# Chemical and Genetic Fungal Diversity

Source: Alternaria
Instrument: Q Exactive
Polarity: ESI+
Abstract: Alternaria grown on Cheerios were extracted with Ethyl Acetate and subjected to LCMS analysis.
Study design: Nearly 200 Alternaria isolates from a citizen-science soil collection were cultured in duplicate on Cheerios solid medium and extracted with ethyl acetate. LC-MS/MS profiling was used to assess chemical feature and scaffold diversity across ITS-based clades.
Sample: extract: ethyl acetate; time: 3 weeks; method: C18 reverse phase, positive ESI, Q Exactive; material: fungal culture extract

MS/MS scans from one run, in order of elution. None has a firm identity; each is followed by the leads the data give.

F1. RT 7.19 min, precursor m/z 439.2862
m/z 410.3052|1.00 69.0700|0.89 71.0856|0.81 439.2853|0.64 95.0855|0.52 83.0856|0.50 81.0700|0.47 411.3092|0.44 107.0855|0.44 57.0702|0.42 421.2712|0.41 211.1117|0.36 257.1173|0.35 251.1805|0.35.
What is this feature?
Composition C28H39O4+; not identified further. Estimated probability 0.99.
Assigned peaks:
m/z 57.0702 C4H9+
m/z 69.0700 C5H9+
m/z 71.0856 C5H11+
m/z 81.0700 C6H9+
m/z 83.0856 C6H11+
m/z 95.0855 C7H11+
m/z 107.0855 C8H11+
m/z 211.1117 C15H15O+
m/z 257.1173 C16H17O3+
m/z 439.2853 precursor

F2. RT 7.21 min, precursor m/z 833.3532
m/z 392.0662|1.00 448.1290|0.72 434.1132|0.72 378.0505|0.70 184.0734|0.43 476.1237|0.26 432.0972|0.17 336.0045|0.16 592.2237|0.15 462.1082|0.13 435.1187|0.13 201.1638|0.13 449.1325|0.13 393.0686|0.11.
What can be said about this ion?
Formula: undetermined. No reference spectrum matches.

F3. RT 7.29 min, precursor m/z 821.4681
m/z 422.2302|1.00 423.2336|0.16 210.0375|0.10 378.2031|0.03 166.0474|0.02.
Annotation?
Best ion formula, uncertain: C48H66N2NaO8+. Another ion of the same compound would help confirm this. Estimated probability 0.62.
Assigned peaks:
m/z 210.0375 C7H9NNaO5+
m/z 422.2302 C24H33NNaO4+
